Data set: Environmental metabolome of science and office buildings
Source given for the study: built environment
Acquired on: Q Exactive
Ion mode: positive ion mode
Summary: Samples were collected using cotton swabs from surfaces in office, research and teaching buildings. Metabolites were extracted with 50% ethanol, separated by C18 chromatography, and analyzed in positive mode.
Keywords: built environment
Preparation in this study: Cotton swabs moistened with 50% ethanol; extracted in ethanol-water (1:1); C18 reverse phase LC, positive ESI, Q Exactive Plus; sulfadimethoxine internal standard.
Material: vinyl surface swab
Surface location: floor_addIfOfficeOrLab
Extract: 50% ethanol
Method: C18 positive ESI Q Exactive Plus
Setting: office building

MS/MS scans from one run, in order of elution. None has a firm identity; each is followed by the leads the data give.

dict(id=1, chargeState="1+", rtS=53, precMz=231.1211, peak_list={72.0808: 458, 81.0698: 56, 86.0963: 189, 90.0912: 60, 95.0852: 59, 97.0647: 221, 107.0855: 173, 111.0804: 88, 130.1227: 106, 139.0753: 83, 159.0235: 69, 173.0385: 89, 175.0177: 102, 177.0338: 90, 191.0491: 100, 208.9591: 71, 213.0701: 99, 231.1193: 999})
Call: Small ions: 139.0753 C8H11O2+, 111.0804 C7H11O+, 107.0855 C8H11+, 97.0647 C6H9O+, 95.0852 C7H11+, 90.0912 C4H12NO+, 86.0963 C5H12N+, 81.0698 C6H9+, 72.0808 C4H10N+.

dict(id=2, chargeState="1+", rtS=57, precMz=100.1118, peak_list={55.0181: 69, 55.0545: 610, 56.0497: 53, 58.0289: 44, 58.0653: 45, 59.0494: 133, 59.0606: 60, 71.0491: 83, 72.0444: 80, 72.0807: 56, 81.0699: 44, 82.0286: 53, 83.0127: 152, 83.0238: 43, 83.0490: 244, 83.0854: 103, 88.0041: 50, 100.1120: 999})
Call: The ion is C6H14N+.

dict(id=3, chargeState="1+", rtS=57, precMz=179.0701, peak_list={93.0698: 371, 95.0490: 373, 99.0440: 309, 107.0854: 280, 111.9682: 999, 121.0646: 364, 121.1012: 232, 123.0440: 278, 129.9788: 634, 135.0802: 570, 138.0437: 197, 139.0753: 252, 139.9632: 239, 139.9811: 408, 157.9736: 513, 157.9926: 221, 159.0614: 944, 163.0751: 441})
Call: Ion C10H11O3+, likely [M+H]+ of C10H10O3; structure open. Some main peaks are unassigned, so the spectrum may be mixed.

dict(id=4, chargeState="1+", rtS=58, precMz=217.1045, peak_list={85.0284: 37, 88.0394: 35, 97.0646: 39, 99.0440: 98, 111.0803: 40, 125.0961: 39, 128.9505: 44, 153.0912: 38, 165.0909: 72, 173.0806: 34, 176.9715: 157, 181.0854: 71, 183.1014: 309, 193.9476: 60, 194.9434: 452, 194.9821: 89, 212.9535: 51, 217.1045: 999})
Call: Tentative composition C8H18NaO5+. This spectrum alone may not be enough to confirm it.

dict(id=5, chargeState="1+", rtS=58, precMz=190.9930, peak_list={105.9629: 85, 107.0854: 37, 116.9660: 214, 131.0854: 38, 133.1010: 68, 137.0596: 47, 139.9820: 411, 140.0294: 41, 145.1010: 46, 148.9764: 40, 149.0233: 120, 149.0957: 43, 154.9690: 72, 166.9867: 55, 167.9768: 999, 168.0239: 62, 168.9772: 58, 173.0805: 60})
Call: Reads as inorganic or metal-containing ion. (p = 0.80)

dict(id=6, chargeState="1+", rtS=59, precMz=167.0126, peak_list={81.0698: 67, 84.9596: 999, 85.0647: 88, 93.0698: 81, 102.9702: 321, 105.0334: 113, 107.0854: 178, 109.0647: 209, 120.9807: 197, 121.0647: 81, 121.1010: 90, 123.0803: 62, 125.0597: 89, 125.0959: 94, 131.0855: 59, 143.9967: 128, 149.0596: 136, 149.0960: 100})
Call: Reads as calcium adduct ion (CaC5H7N2O2+). (p = 0.54)

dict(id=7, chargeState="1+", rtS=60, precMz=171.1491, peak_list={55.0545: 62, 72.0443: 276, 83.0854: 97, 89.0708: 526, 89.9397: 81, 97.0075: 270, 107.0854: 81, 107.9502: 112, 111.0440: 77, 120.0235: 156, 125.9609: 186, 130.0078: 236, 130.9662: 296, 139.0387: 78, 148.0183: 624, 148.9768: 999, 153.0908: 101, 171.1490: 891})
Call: Tentative composition C9H19N2O+. Some main peaks are unassigned, so the spectrum may be mixed.

dict(id=8, chargeState="1+", rtS=61, precMz=284.2064, peak_list={59.0606: 107, 89.0596: (999, "C4H9O2+"), 90.0630: 77, 95.0855: 30, 99.0440: 37, 103.0391: 35, 107.0702: (40, "C4H11O3+"), 133.0858: (498, "C6H13O3+"), 134.0891: 42, 177.1120: 109, 215.0587: 47, 221.0997: 31, 225.0912: 70, 239.1486: (380, "C10H23O6+"), 243.0536: 38, 253.0857: 165})
Call: [M+NH4]+ of C12H26O6; best candidate, uncertain: 3,6,9,12,15-Pentaoxaheptadecan-1-ol, CCOCCOCCOCCOCCOCCO. Likely class: Organooxygen compounds. (p = 0.52).
Structure candidates for C12H26O6 [M+NH4]+, most likely first: 3,6,9,12,15-Pentaoxaheptadecan-1-ol, CCOCCOCCOCCOCCOCCO: 0.52; not listed: 0.48

dict(id=9, chargeState="1+", rtS=62, precMz=342.2117, peak_list={85.0282: (88, "C4H5O2+"), 87.0439: (112, "C4H7O2+"), 89.0594: (189, "C4H9O2+"), 97.0282: (43, "C5H5O2+"), 103.0390: (305, "C4H7O3+"), 105.0334: (450, "C7H5O+"), 127.0386: 37, 131.0705: (42, "C6H11O3+"), 133.0853: (140, "C6H13O3+"), 140.0470: 35, 163.0750: (621, "C10H11O2+"), 177.1120: (72, "C8H17O4+"), 181.0493: (999, "C9H9O4+"), 191.0914: 45, 279.1440: 39, 297.1546: (298, "C12H25O8+"), 325.0917: 72, 342.2121: (39, "C14H32NO8+ (precursor)")})
Call: Ion C14H32NO8+, likely [M+NH4]+ of C14H28O8; structure open. (p = 0.86).
Structure candidates for C14H28O8 [M+NH4]+, most likely first: CCOC(=O)COCCOCCOCCOCCOCCO: 0.12; not listed: 0.88

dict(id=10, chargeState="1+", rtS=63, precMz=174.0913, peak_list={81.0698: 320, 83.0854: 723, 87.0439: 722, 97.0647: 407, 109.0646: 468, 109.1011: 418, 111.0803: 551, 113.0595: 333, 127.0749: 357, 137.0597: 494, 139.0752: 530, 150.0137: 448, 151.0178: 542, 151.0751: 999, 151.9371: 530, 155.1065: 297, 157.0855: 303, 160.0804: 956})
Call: Tentative composition C11H12NO+. Another ion of the same compound would help confirm this. Some main peaks are unassigned, so the spectrum may be mixed.

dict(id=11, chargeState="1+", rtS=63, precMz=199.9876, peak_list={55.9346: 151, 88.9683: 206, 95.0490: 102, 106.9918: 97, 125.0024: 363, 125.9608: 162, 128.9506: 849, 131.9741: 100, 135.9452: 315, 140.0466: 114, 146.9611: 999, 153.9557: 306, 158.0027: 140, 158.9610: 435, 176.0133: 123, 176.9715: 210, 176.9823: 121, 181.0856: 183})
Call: Reads as iron adduct ion (FeC5H8N2O3+). (p = 0.95)

dict(id=12, chargeState="1+", rtS=64, precMz=254.1959, peak_list={57.0702: (319, "C4H9+"), 69.0700: (233, "C5H9+"), 81.0698: (380, "C6H9+"), 83.0854: (324, "C6H11+"), 87.0440: (372, "C4H7O2+"), 89.0596: (272, "C4H9O2+"), 95.0491: (275, "C6H7O+"), 95.0854: (496, "C7H11+"), 99.0444: (280, "C5H7O2+"), 107.0855: (261, "C8H11+"), 109.1012: (257, "C8H13+"), 121.1010: (254, "C9H13+"), 135.1168: (298, "C10H15+"), 185.0810: 387, 202.0489: 419, 209.1382: (232, "C9H21O5+"), 211.0542: 999, 213.9227: 230})
Call: Ion C11H28NO5+, likely [M+NH4]+ of C11H24O5; structure open. This scan alone may not settle the call. (p = 0.72)

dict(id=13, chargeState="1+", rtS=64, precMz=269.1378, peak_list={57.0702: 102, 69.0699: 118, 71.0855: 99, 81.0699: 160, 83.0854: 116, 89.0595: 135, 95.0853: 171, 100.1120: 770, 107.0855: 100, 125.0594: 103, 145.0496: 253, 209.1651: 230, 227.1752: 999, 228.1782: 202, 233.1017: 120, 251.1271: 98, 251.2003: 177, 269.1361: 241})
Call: Tentative composition C14H21O5+. This scan alone may not settle the call. Some main peaks are unassigned, so the spectrum may be mixed.

dict(id=14, chargeState="1+", rtS=65, precMz=209.1644, peak_list={55.0181: (68, "C3H3O+"), 55.0545: (104, "C4H7+"), 82.0650: (91, "C5H8N+"), 83.0854: (207, "C6H11+"), 100.1120: (825, "C6H14N+"), 110.0599: (102, "C6H8NO+"), 121.0646: (45, "C8H9O+"), 127.0864: (114, "C6H11N2O+"), 128.0704: 46, 139.0864: (263, "C7H11N2O+"), 149.0595: 53, 151.0751: 46, 177.0544: 112, 178.0620: 98, 185.9876: 48, 186.9645: 77, 194.0572: 97, 209.1648: (999, "C12H21N2O+ (precursor)")})
Call: Tentative composition C12H21N2O+. (p = 0.79)

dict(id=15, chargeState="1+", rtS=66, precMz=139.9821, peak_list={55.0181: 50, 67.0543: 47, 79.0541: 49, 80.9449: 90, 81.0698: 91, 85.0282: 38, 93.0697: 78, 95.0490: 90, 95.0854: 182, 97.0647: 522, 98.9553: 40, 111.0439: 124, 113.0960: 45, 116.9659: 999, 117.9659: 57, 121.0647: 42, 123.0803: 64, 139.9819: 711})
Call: No annotation.

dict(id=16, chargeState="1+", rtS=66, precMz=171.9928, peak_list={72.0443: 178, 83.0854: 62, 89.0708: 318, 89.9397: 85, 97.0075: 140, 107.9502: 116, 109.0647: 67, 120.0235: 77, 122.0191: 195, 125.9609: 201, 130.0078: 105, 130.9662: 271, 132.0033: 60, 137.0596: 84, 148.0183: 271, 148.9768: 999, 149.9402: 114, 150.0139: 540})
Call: Reads as inorganic or metal-containing ion. (p = 0.80)

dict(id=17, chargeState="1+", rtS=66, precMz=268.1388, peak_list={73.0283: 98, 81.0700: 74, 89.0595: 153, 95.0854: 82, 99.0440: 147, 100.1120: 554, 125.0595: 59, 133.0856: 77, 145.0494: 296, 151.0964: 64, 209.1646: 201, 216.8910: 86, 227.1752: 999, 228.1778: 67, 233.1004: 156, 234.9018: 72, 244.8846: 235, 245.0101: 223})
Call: Tentative composition C10H22NO7+. This spectrum alone may not be enough to confirm it. Some main peaks are unassigned, so the spectrum may be mixed.

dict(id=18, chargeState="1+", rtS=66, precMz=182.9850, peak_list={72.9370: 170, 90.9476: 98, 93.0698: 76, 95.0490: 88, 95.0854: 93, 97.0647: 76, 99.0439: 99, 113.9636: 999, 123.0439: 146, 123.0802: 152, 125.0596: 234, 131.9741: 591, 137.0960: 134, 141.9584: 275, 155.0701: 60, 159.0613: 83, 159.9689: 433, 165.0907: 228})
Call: Reads as iron adduct ion (FeC5H7N2O2+). This scan alone may not settle the call. (p = 0.92)

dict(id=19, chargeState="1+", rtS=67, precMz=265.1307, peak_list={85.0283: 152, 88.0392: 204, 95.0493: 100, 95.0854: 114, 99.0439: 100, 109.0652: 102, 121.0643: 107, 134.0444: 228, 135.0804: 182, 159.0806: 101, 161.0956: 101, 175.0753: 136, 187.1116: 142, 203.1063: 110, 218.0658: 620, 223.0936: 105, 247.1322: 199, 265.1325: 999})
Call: Small ions: 161.0956 C11H13O+, 135.0804 C9H11O+, 121.0643 C8H9O+, 109.0652 C7H9O+, 99.0439 C5H7O2+, 95.0854 C7H11+, 95.0493 C6H7O+, 88.0392 C3H6NO2+, 85.0283 C4H5O2+.

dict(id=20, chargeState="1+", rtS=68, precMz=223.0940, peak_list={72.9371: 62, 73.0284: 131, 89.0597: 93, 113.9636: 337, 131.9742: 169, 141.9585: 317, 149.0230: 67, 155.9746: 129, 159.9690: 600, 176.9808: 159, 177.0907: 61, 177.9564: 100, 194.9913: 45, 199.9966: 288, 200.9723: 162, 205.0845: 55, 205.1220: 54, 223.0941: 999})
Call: Tentative composition C10H16NaO4+. Another ion of the same compound would help confirm this. Some main peaks are unassigned, so the spectrum may be mixed.

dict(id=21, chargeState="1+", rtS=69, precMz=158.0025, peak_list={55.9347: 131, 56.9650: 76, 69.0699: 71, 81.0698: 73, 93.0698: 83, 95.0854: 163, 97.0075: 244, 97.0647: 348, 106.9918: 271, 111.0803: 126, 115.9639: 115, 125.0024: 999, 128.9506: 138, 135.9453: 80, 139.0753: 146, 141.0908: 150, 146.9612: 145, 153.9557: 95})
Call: Unknown.

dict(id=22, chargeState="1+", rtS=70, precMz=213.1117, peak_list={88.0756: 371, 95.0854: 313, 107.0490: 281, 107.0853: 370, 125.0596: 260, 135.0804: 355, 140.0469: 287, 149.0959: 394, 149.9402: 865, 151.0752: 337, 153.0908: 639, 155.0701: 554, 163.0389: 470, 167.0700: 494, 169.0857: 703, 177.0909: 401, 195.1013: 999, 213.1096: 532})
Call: Mass differences fit H2O to 195.1013, 2 H2O to 177.0909, C2H6O to 167.0700, C2H4O2 to 153.0908. Small ions: 169.0857 C9H13O3+, 155.0701 C8H11O3+, 153.0908 C9H13O2+, 151.0752 C9H11O2+, 149.0959 C10H13O+, 135.0804 C9H11O+, 125.0596 C7H9O2+, 107.0853 C8H11+, 107.0490 C7H7O+, 95.0854 C7H11+, 88.0756 C4H10NO+.

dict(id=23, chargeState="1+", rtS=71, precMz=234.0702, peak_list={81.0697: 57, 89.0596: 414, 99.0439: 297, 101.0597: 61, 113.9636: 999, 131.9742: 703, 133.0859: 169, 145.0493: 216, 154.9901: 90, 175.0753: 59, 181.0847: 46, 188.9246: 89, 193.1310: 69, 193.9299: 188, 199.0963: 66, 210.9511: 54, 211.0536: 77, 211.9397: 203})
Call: Small ions: 81.0697 C6H9+.

dict(id=24, chargeState="1+", rtS=72, precMz=328.2325, peak_list={89.0596: (839, "C4H9O2+"), 103.0390: 34, 133.0858: (593, "C6H13O3+"), 177.1120: (203, "C8H17O4+"), 185.0808: 36, 195.1224: (42, "C8H19O5+"), 239.1485: 35, 264.8724: 36, 283.1748: (999, "C12H27O7+"), 284.1780: 90, 300.1090: 48, 311.1281: 36, 328.2327: (111, "C14H34NO7+ (precursor)")})
Call: [M+NH4]+ of C14H30O7; best candidate, uncertain: CCOCCOCCOCCOCCOCCOCCO. Likely class: Organooxygen compounds. (p = 0.62).
Structure candidates for C14H30O7 [M+NH4]+, most likely first: CCOCCOCCOCCOCCOCCOCCO: 0.62; not listed: 0.38

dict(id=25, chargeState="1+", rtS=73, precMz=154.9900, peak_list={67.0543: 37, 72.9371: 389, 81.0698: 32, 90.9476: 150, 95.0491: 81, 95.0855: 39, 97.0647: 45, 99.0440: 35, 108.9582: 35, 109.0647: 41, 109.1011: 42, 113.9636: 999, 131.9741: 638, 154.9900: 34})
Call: Reads as inorganic or metal-containing ion. (p = 0.80)
